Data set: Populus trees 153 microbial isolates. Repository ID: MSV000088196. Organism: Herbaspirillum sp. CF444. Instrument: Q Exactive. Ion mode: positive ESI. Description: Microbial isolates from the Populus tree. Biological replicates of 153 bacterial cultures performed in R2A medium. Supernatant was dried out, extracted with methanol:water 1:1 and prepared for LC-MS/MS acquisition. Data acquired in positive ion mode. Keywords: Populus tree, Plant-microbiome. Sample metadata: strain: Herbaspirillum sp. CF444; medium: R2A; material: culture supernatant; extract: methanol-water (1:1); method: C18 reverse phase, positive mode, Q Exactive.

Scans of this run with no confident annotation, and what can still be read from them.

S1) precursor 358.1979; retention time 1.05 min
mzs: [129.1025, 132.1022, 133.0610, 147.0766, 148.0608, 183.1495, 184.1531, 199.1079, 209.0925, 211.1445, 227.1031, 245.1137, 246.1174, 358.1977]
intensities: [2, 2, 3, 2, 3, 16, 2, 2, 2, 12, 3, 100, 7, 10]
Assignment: [M+H]+ of C16H27N3O6; a weak lead is Ile-Pro-Glu, CCC(C)C(N)C(=O)N1CCCC1C(=O)NC(CCC(=O)O)C(=O)O or something close to it. Confidence 0.52.
Chance of each structure for C16H27N3O6 [M+H]+: Ile-Pro-Glu, CCC(C)C(N)C(=O)N1CCCC1C(=O)NC(CCC(=O)O)C(=O)O: 0.16 | Leu-Pro-Glu, CC(C)CC(N)C(=O)N1CCCC1C(=O)NC(CCC(=O)O)C(=O)O: 0.10 | none of these: 0.74
Peaks: 358.1977 = C16H28N3O6+ (precursor) | 245.1137 = C10H17N2O5+ (C6H11NO lost) | 211.1445 = C11H19N2O2+ (C5H9NO4 lost) | 183.1495 = C10H19N2O+ (C6H9NO5 lost)

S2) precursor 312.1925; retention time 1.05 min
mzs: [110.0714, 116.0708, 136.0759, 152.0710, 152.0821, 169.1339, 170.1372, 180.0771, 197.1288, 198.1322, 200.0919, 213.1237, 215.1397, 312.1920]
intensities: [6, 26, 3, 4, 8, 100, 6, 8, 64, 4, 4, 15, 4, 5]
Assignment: [M+H]+ of C15H25N3O4; a weak lead is Pro-Val-Pro, CC(C)C(NC(=O)C1CCCN1)C(=O)N1CCCC1C(=O)O or something close to it. Likely class: Carboxylic acids and derivatives. Confidence 0.52.
Chance of each structure for C15H25N3O4 [M+H]+: Pro-Val-Pro, CC(C)C(NC(=O)C1CCCN1)C(=O)N1CCCC1C(=O)O: 0.42 | Val-pro-pro, CC(C)C(N)C(=O)N1CCCC1C(=O)N1CCCC1C(=O)O: 0.11 | none of these: 0.47
Peaks: 312.1920 = C15H26N3O4+ (precursor) | 213.1237 = C10H17N2O3+ (C5H9NO lost) | 197.1288 = C10H17N2O2+ (C5H9NO2 lost) | 180.0771 = C8H10N3O2+ (C7H16O2 lost) | 169.1339 = C9H17N2O+ (C6H9NO3 lost) | 152.0821 = C7H10N3O+ (C8H16O3 lost) | 116.0708 = C5H10NO2+ (C10H16N2O2 lost) | 110.0714 = C5H8N3+

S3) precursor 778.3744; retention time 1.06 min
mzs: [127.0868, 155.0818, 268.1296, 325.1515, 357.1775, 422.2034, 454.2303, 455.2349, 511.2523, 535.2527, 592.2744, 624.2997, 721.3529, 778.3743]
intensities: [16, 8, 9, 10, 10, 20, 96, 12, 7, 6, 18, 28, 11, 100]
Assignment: C34H52N9O12+; most likely C34H51N9O12 as [M+H]+. No structure assigned. Confidence 0.89.
Chance of each structure for C34H51N9O12 [M+H]+: CC(NC(=O)C1CCCN1C(=O)CNC(=O)C1CC(O)CN1C(=O)C1CCCN1C(=O)CNC(=O)C1CC(O)CN1C(=O)C1CCCN1C(=O)CN)C(=O)O (in silico): 0.12 | none of these: 0.88
Peaks: 778.3743 = C34H52N9O12+ (precursor) | 721.3529 = C32H49N8O11+ (C2H3NO lost) | 268.1296 = C12H18N3O4+ | 155.0818 = C7H11N2O2+ | 127.0868 = C6H11N2O+

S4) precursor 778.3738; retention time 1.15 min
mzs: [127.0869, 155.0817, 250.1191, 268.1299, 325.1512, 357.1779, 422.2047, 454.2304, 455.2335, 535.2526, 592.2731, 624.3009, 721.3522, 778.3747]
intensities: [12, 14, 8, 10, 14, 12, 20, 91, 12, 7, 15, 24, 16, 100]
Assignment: C34H52N9O12+; most likely C34H51N9O12 as [M+H]+. No structure assigned. Confidence 0.89.
Chance of each structure for C34H51N9O12 [M+H]+: CC(NC(=O)C1CCCN1C(=O)CNC(=O)C1CC(O)CN1C(=O)C1CCCN1C(=O)CNC(=O)C1CC(O)CN1C(=O)C1CCCN1C(=O)CN)C(=O)O (in silico): 0.12 | none of these: 0.88
Peaks: 778.3747 = C34H52N9O12+ (precursor) | 721.3522 = C32H49N8O11+ (C2H3NO lost) | 592.2731 = C26H38N7O9+ (C8H14N2O3 lost) | 250.1191 = C12H16N3O3+ | 155.0817 = C7H11N2O2+ | 127.0869 = C6H11N2O+

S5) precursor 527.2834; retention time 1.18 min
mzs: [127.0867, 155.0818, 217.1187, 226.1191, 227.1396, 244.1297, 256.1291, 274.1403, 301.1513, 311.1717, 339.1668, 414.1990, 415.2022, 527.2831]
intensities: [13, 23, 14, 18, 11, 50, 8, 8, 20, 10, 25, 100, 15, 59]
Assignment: By mass alone: 155.0818 C7H11N2O2+, 127.0867 C6H11N2O+. Candidate ion formulas, none certain: C23H39N6O8+ 0.29.

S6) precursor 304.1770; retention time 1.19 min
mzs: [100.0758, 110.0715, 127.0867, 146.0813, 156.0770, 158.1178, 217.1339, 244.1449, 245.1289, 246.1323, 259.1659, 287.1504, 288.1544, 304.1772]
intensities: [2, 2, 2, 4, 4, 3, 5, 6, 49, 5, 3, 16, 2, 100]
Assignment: [M+H]+ of C15H21N5O2; a weak lead is N=C(N)NCCCC1NC(=O)C(Cc2ccccc2)NC1=O or something close to it. Likely class: Carboxylic acids and derivatives. Confidence 0.64.
Chance of each structure for C15H21N5O2 [M+H]+: N=C(N)NCCCC1NC(=O)C(Cc2ccccc2)NC1=O: 0.64 | none of these: 0.36
Peaks: 304.1772 = C15H22N5O2+ (precursor) | 287.1504 = C15H19N4O2+ (NH3 lost) | 245.1289 = C14H17N2O2+ (CH5N3 lost) | 244.1449 = C14H18N3O+ (CH4N2O lost) | 217.1339 = C13H17N2O+ (C2H5N3O lost) | 158.1178 = C8H16NO2+ (C7H6N4 lost) | 156.0770 = C6H10N3O2+ (C9H12N2 lost) | 127.0867 = C6H11N2O+ (C9H11N3O lost) | 110.0715 = C5H8N3+ (C10H14N2O2 lost) | 100.0758 = C5H10NO+

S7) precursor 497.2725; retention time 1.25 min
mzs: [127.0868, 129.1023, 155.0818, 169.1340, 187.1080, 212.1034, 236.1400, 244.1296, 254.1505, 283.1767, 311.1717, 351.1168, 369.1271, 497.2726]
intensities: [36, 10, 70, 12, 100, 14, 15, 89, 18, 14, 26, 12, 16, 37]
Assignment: Likely CC(NC(=O)C1CCCN1C(=O)CNC(=O)C(NC(=O)C1CCCN1C(=O)CN)C(C)C)C(=O)O or a close isomer (C22H36N6O7, [M+H]+). Likely class: Polypeptides. Confidence 0.73.
Chance of each structure for C22H36N6O7 [M+H]+: CC(NC(=O)C1CCCN1C(=O)CNC(=O)C(NC(=O)C1CCCN1C(=O)CN)C(C)C)C(=O)O: 0.73 | none of these: 0.27
Peaks: 497.2726 = C22H37N6O7+ (precursor) | 369.1271 = C14H19N5O7+• | 351.1168 = C14H17N5O6+• | 311.1717 = C14H23N4O4+ (C8H14N2O3 lost) | 283.1767 = C13H23N4O3+ | 254.1505 = C12H20N3O3+ | 244.1296 = C10H18N3O4+ | 236.1400 = C12H18N3O2+ | 212.1034 = C9H14N3O3+ | 187.1080 = C8H15N2O3+ | 169.1340 = C9H17N2O+ | 155.0818 = C7H11N2O2+ | 129.1023 = C6H13N2O+ | 127.0868 = C6H11N2O+

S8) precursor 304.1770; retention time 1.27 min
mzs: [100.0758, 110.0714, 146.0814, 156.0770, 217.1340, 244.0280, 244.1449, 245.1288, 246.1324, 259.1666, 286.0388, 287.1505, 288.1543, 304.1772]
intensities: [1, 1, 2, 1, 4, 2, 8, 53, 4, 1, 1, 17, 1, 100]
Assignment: [M+H]+ of C15H21N5O2; a weak lead is N=C(N)NCCCC1NC(=O)C(Cc2ccccc2)NC1=O or something close to it. Likely class: Carboxylic acids and derivatives. Confidence 0.66.
Chance of each structure for C15H21N5O2 [M+H]+: N=C(N)NCCCC1NC(=O)C(Cc2ccccc2)NC1=O: 0.66 | none of these: 0.34
Peaks: 304.1772 = C15H22N5O2+ (precursor) | 287.1505 = C15H19N4O2+ (NH3 lost) | 245.1288 = C14H17N2O2+ (CH5N3 lost) | 244.1449 = C14H18N3O+ (CH4N2O lost) | 217.1340 = C13H17N2O+ (C2H5N3O lost)

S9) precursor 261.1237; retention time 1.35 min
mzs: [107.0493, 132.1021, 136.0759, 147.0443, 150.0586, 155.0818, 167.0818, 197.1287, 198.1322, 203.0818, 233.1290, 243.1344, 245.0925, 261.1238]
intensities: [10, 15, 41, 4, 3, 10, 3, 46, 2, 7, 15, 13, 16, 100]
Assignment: Ion formula C14H17N2O3+; adduct and structure open. Likely class: Carboxylic acids and derivatives. Confidence 0.99.
Peaks: 261.1238 = C14H17N2O3+ (precursor) | 245.0925 = C13H13N2O3+ (CH4 lost) | 233.1290 = C13H17N2O2+ (CO lost) | 203.0818 = C11H11N2O2+ (C3H6O lost) | 167.0818 = C8H11N2O2+ (C6H6O lost) | 155.0818 = C7H11N2O2+ (C7H6O lost) | 147.0443 = C9H7O2+ (C5H10N2O lost) | 136.0759 = C8H10NO+ (C6H7NO2 lost) | 107.0493 = C7H7O+ (C7H10N2O2 lost)

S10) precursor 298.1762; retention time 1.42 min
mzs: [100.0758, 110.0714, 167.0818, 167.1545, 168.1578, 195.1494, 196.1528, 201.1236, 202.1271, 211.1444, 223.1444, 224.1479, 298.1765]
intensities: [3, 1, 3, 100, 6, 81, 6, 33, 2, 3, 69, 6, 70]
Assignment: Best ion formula, uncertain: C14H24N3O4+. Confidence 0.52.
Peaks: 298.1765 = C14H24N3O4+ (precursor) | 223.1444 = C12H19N2O2+ (C2H5NO2 lost) | 201.1236 = C9H17N2O3+ (C5H7NO lost) | 195.1494 = C11H19N2O+ (C3H5NO3 lost) | 167.1545 = C10H19N2+ (C4H5NO4 lost)

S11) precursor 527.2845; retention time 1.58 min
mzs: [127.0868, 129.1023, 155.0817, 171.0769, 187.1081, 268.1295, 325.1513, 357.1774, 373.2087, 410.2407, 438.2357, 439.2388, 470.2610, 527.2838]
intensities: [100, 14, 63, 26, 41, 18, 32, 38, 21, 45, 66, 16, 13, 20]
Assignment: C23H39N6O8+; most likely C23H38N6O8 as [M+H]+. No structure assigned. Confidence 0.90.
Peaks: 527.2838 = C23H39N6O8+ (precursor) | 470.2610 = C21H36N5O7+ (C2H3NO lost) | 438.2357 = C20H32N5O6+ (C3H7NO2 lost) | 410.2407 = C19H32N5O5+ (C4H7NO3 lost) | 373.2087 = C16H29N4O6+ (C7H10N2O2 lost) | 357.1774 = C15H25N4O6+ (C8H14N2O2 lost) | 325.1513 = C14H21N4O5+ | 268.1295 = C12H18N3O4+ | 187.1081 = C8H15N2O3+ | 171.0769 = C7H11N2O3+ | 155.0817 = C7H11N2O2+ | 129.1023 = C6H13N2O+ | 127.0868 = C6H11N2O+

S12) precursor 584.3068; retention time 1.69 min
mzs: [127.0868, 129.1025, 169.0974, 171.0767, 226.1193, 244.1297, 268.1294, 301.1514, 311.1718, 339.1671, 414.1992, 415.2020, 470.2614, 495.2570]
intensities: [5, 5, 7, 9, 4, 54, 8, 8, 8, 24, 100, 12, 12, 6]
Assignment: Best ion formula, uncertain: C25H42N7O9+. Confidence 0.67.
Peaks: 495.2570 = C22H35N6O7+ (C3H7NO2 lost) | 470.2614 = C21H36N5O7+ (C4H6N2O2 lost) | 414.1992 = C17H28N5O7+ (C8H14N2O2 lost) | 339.1671 = C15H23N4O5+ | 311.1718 = C14H23N4O4+ | 301.1514 = C12H21N4O5+ | 268.1294 = C12H18N3O4+ | 244.1297 = C10H18N3O4+ | 171.0767 = C7H11N2O3+ | 169.0974 = C8H13N2O2+ | 129.1025 = C6H13N2O+ | 127.0868 = C6H11N2O+

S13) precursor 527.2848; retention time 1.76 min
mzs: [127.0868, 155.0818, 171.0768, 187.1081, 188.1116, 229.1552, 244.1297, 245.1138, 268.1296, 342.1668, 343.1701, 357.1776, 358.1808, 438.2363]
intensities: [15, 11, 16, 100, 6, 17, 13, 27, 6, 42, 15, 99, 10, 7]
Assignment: Best ion formula, uncertain: C23H39N6O8+. This scan alone may not settle the call. Confidence 0.73.
Peaks: 357.1776 = C15H25N4O6+ (C8H14N2O2 lost) | 342.1668 = C15H24N3O6+ (C8H15N3O2 lost) | 268.1296 = C12H18N3O4+ | 244.1297 = C10H18N3O4+ | 229.1552 = C11H21N2O3+ | 187.1081 = C8H15N2O3+ | 171.0768 = C7H11N2O3+ | 155.0818 = C7H11N2O2+ | 127.0868 = C6H11N2O+

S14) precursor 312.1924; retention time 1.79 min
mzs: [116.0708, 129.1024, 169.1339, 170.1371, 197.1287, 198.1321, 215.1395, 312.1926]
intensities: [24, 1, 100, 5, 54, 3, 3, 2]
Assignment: [M+H]+ of C15H25N3O4; a weak lead is Pro-Val-Pro, CC(C)C(NC(=O)C1CCCN1)C(=O)N1CCCC1C(=O)O or something close to it. Likely class: Carboxylic acids and derivatives. Confidence 0.52.
Chance of each structure for C15H25N3O4 [M+H]+: Pro-Val-Pro, CC(C)C(NC(=O)C1CCCN1)C(=O)N1CCCC1C(=O)O: 0.30 | Val-pro-pro, CC(C)C(N)C(=O)N1CCCC1C(=O)N1CCCC1C(=O)O: 0.11 | none of these: 0.59
Peaks: 312.1926 = C15H26N3O4+ (precursor) | 197.1287 = C10H17N2O2+ (C5H9NO2 lost) | 169.1339 = C9H17N2O+ (C6H9NO3 lost) | 116.0708 = C5H10NO2+ (C10H16N2O2 lost)

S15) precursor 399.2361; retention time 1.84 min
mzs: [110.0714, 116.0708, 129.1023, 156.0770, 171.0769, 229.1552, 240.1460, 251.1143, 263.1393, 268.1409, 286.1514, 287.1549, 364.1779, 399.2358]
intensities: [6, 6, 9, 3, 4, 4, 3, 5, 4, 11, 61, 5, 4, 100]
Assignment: Best ion formula, uncertain: C17H31N6O5+. Confidence 0.52.
Peaks: 399.2358 = C17H31N6O5+ (precursor) | 286.1514 = C11H20N5O4+ (C6H11NO lost) | 268.1409 = C11H18N5O3+ (C6H13NO2 lost) | 263.1393 = C14H19N2O3+ (C3H12N4O2 lost) | 251.1143 = C11H15N4O3+ (C6H16N2O2 lost) | 240.1460 = C10H18N5O2+ (C7H13NO3 lost) | 229.1552 = C11H21N2O3+ (C6H10N4O2 lost) | 171.0769 = C7H11N2O3+ | 156.0770 = C6H10N3O2+ | 129.1023 = C6H13N2O+ | 116.0708 = C5H10NO2+ | 110.0714 = C5H8N3+

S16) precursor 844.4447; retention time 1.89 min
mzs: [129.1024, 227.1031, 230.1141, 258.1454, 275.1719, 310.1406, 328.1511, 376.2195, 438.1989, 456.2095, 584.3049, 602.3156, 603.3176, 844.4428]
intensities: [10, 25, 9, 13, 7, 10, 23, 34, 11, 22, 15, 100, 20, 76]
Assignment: Best ion formula, uncertain: C36H62N9O14+. Confidence 0.68.
Peaks: 844.4428 = C36H62N9O14+ (precursor) | 230.1141 = C9H16N3O4+ | 227.1031 = C10H15N2O4+ | 129.1024 = C6H13N2O+

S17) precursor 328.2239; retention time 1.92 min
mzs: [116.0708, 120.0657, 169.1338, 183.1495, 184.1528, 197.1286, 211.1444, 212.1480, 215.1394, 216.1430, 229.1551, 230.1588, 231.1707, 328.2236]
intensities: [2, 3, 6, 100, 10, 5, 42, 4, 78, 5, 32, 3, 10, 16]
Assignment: [M+H]+ of C16H29N3O4; a weak lead is CCC(C)C(NC(=O)C1CCCN1C(=O)C(N)C(C)C)C(=O)O or something close to it. Confidence 0.52.
Chance of each structure for C16H29N3O4 [M+H]+: Ile-Pro-Val, CCC(C)C(N)C(=O)N1CCCC1C(=O)NC(C(=O)O)C(C)C: 0.28 | Leu-Pro-Val, CC(C)CC(N)C(=O)N1CCCC1C(=O)NC(C(=O)O)C(C)C: 0.14 | Diprotin B, CC(C)CC(NC(=O)C1CCCN1C(=O)C(N)C(C)C)C(=O)O: 0.08 | CCC(C)C(NC(=O)C1CCCN1C(=O)C(N)C(C)C)C(=O)O: 0.06 | none of these: 0.44
Peaks: 328.2236 = C16H30N3O4+ (precursor) | 231.1707 = C11H23N2O3+ (C5H7NO lost) | 229.1551 = C11H21N2O3+ (C5H9NO lost) | 215.1394 = C10H19N2O3+ (C6H11NO lost) | 211.1444 = C11H19N2O2+ (C5H11NO2 lost) | 197.1286 = C10H17N2O2+ (C6H13NO2 lost) | 183.1495 = C10H19N2O+ (C6H11NO3 lost) | 169.1338 = C9H17N2O+ (C7H13NO3 lost)

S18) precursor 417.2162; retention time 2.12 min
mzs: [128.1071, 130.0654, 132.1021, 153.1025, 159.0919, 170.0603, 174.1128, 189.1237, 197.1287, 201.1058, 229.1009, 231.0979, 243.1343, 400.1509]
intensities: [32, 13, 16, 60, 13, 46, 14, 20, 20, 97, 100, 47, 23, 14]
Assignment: C18H33N4O5S+; most likely C18H32N4O5S as [M+H]+. No structure assigned. Confidence 0.90.
Peaks: 243.1343 = C11H19N2O4+ (C7H14N2OS lost) | 231.0979 = C9H15N2O5+ (C9H18N2S lost) | 201.1058 = C9H17N2OS+ | 197.1287 = C10H17N2O2+ | 189.1237 = C8H17N2O3+ | 174.1128 = C8H16NO3+ | 159.0919 = C10H11N2+ | 153.1025 = C8H13N2O+ | 132.1021 = C6H14NO2+ | 130.0654 = C9H8N+ | 128.1071 = C7H14NO+

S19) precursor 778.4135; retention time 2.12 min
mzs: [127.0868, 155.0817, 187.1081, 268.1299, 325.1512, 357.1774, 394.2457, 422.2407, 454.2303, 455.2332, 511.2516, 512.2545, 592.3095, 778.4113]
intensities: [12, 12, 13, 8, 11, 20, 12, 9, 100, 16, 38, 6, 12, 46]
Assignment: Best ion formula, uncertain: C35H56N9O11+. Confidence 0.71.
Chance of each structure for C35H55N9O11 [M+H]+: CC(C)CC(NC(=O)C1CCCN1C(=O)CN)C(=O)NCC(=O)N1CCCC1C(=O)N1CC(O)CC1C(=O)NCC(=O)N1CCCC1C(=O)NC(C)C(=O)O (in silico): 0.11 | none of these: 0.89
Peaks: 778.4113 = C35H56N9O11+ (precursor) | 592.3095 = C27H42N7O8+ (C8H14N2O3 lost) | 511.2516 = C22H35N6O8+ | 187.1081 = C8H15N2O3+ | 155.0817 = C7H11N2O2+ | 127.0868 = C6H11N2O+

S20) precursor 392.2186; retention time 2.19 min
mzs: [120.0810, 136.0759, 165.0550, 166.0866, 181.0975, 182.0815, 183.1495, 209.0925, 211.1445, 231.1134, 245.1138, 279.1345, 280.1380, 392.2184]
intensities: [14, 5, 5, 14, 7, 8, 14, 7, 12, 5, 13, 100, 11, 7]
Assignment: [M+H]+ of C20H29N3O5; a weak lead is Ile-Pro-Tyr, CCC(C)C(N)C(=O)N1CCCC1C(=O)NC(Cc1ccc(O)cc1)C(=O)O or something close to it. Likely class: Carboxylic acids and derivatives. Confidence 0.52.
Chance of each structure for C20H29N3O5 [M+H]+: Ile-Pro-Tyr, CCC(C)C(N)C(=O)N1CCCC1C(=O)NC(Cc1ccc(O)cc1)C(=O)O: 0.16 | Leu-Pro-Tyr, CC(C)CC(N)C(=O)N1CCCC1C(=O)NC(Cc1ccc(O)cc1)C(=O)O: 0.11 | none of these: 0.73
Peaks: 392.2184 = C20H30N3O5+ (precursor) | 279.1345 = C14H19N2O4+ (C6H11NO lost) | 245.1138 = C10H17N2O5+ (C10H13N lost) | 231.1134 = C13H15N2O2+ (C7H15NO3 lost) | 211.1445 = C11H19N2O2+ (C9H11NO3 lost) | 209.0925 = C10H13N2O3+ (C10H17NO2 lost) | 183.1495 = C10H19N2O+ | 182.0815 = C9H12NO3+ | 181.0975 = C9H13N2O2+ | 166.0866 = C9H12NO2+ | 165.0550 = C9H9O3+ | 136.0759 = C8H10NO+ | 120.0810 = C8H10N+

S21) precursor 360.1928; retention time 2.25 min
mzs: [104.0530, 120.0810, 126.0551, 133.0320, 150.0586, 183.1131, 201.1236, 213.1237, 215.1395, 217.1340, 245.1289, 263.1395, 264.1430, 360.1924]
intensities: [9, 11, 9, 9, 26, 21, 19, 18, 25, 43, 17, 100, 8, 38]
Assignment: [M+H]+ of C19H25N3O4; a weak lead is Pro-Pro-Phe, O=C(O)C(Cc1ccccc1)NC(=O)C1CCCN1C(=O)C1CCCN1 or something close to it. Likely class: Polypeptides. Confidence 0.53.
Chance of each structure for C19H25N3O4 [M+H]+: Pro-Pro-Phe, O=C(O)C(Cc1ccccc1)NC(=O)C1CCCN1C(=O)C1CCCN1: 0.53 | Pro-Phe-Pro, O=C(NC(Cc1ccccc1)C(=O)N1CCCC1C(=O)O)C1CCCN1: 0.07 | Phe-Pro-Pro, NC(Cc1ccccc1)C(=O)N1CCCC1C(=O)N1CCCC1C(=O)O: 0.03 | none of these: 0.37
Peaks: 360.1924 = C19H26N3O4+ (precursor) | 263.1395 = C14H19N2O3+ (C5H7NO lost) | 245.1289 = C14H17N2O2+ (C5H9NO2 lost) | 217.1340 = C13H17N2O+ (C6H9NO3 lost) | 215.1395 = C10H19N2O3+ (C9H7NO lost) | 213.1237 = C10H17N2O3+ (C9H9NO lost) | 201.1236 = C9H17N2O3+ (C10H9NO lost) | 183.1131 = C9H15N2O2+ (C10H11NO2 lost) | 126.0551 = C6H8NO2+ | 120.0810 = C8H10N+

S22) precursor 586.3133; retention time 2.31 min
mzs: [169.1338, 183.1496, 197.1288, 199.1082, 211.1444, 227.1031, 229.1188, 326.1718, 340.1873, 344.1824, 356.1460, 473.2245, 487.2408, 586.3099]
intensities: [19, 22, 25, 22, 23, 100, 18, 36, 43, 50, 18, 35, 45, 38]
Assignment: By mass alone: 169.1338 C9H17N2O+.

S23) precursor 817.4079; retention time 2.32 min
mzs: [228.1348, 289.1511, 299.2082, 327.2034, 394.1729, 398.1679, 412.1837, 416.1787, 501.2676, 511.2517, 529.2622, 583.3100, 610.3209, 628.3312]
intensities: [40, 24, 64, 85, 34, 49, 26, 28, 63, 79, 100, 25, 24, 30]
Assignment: Unassigned.

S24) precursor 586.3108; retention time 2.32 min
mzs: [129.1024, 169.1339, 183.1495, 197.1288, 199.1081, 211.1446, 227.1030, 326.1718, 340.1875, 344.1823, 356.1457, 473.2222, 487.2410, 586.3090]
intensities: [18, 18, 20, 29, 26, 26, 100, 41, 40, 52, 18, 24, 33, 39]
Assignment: C26H44N5O10+; most likely C26H43N5O10 as [M+H]+. No structure assigned. Confidence 0.86.
Peaks: 586.3090 = C26H44N5O10+ (precursor) | 487.2410 = C21H35N4O9+ (C5H9NO lost) | 356.1457 = C15H22N3O7+ | 344.1823 = C15H26N3O6+ | 340.1875 = C16H26N3O5+ | 326.1718 = C15H24N3O5+ | 227.1030 = C10H15N2O4+ | 211.1446 = C11H19N2O2+ | 199.1081 = C9H15N2O3+ | 197.1288 = C10H17N2O2+ | 183.1495 = C10H19N2O+ | 169.1339 = C9H17N2O+ | 129.1024 = C6H13N2O+

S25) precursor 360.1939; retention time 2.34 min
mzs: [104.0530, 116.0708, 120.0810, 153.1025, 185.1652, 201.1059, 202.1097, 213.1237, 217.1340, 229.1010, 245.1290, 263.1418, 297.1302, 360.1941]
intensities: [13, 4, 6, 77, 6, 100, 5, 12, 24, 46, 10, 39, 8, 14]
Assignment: C16H30N3O4S+; most likely C16H29N3O4S as [M+H]+. No structure assigned. Confidence 0.86.
Peaks: 360.1941 = C16H30N3O4S+ (precursor) | 263.1418 = C11H23N2O3S+ (C5H7NO lost) | 245.1290 = C14H17N2O2+ (C2H13NO2S lost) | 229.1010 = C10H17N2O2S+ (C6H13NO2 lost) | 217.1340 = C13H17N2O+ (C3H13NO3S lost) | 213.1237 = C10H17N2O3+ (C6H13NOS lost) | 201.1059 = C9H17N2OS+ (C7H13NO3 lost) | 185.1652 = C10H21N2O+ (C6H9NO3S lost) | 153.1025 = C8H13N2O+ | 120.0810 = C8H10N+ | 116.0708 = C5H10NO2+ | 104.0530 = C4H10NS+

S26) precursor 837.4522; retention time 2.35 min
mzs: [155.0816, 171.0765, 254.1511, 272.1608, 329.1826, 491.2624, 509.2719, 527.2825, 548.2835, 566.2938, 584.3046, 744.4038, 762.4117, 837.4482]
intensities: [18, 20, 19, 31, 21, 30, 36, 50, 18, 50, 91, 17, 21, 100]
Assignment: By mass alone: 171.0765 C7H11N2O3+, 155.0816 C7H11N2O2+.

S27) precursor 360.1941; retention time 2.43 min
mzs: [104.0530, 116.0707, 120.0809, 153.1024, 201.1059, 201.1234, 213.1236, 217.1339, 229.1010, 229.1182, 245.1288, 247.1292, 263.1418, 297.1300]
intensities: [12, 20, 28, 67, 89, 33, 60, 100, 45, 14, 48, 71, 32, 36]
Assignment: Probably not a sample metabolite as such: calcium adduct ion, CaC15H32N2O5+. Confidence 0.52.

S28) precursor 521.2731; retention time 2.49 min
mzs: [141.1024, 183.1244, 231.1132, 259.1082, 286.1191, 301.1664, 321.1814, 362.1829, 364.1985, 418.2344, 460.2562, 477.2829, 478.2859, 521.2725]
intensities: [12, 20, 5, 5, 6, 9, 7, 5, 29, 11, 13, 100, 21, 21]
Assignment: Best ion formula, uncertain: C24H37N6O7+. Confidence 0.60.
Peaks: 521.2725 = C24H37N6O7+ (precursor) | 477.2829 = C23H37N6O5+ (CO2 lost) | 460.2562 = C23H34N5O5+ (CH3NO2 lost) | 418.2344 = C22H32N3O5+ (C2H5N3O2 lost) | 364.1985 = C17H26N5O4+ (C7H11NO3 lost) | 362.1829 = C17H24N5O4+ (C7H13NO3 lost) | 321.1814 = C17H25N2O4+ | 301.1664 = C16H21N4O2+ | 286.1191 = C15H16N3O3+ | 259.1082 = C14H15N2O3+ | 231.1132 = C13H15N2O2+ | 183.1244 = C8H15N4O+ | 141.1024 = C7H13N2O+

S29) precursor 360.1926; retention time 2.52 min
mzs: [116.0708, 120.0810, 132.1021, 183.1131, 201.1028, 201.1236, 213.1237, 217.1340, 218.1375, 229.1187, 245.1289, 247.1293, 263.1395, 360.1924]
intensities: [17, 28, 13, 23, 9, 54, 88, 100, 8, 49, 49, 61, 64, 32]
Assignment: [M+H]+ of C19H25N3O4; a weak lead is Pro-Pro-Phe, O=C(O)C(Cc1ccccc1)NC(=O)C1CCCN1C(=O)C1CCCN1 or something close to it. Likely class: Polypeptides. Confidence 0.51.
Chance of each structure for C19H25N3O4 [M+H]+: Pro-Pro-Phe, O=C(O)C(Cc1ccccc1)NC(=O)C1CCCN1C(=O)C1CCCN1: 0.51 | Pro-Phe-Pro, O=C(NC(Cc1ccccc1)C(=O)N1CCCC1C(=O)O)C1CCCN1: 0.07 | Phe-Pro-Pro, NC(Cc1ccccc1)C(=O)N1CCCC1C(=O)N1CCCC1C(=O)O: 0.03 | none of these: 0.39
Peaks: 360.1924 = C19H26N3O4+ (precursor) | 263.1395 = C14H19N2O3+ (C5H7NO lost) | 245.1289 = C14H17N2O2+ (C5H9NO2 lost) | 229.1187 = C10H17N2O4+ (C9H9N lost) | 217.1340 = C13H17N2O+ (C6H9NO3 lost) | 213.1237 = C10H17N2O3+ (C9H9NO lost) | 201.1236 = C9H17N2O3+ (C10H9NO lost) | 201.1028 = C12H13N2O+ (C7H13NO3 lost) | 183.1131 = C9H15N2O2+ (C10H11NO2 lost) | 132.1021 = C6H14NO2+ | 120.0810 = C8H10N+ | 116.0708 = C5H10NO2+
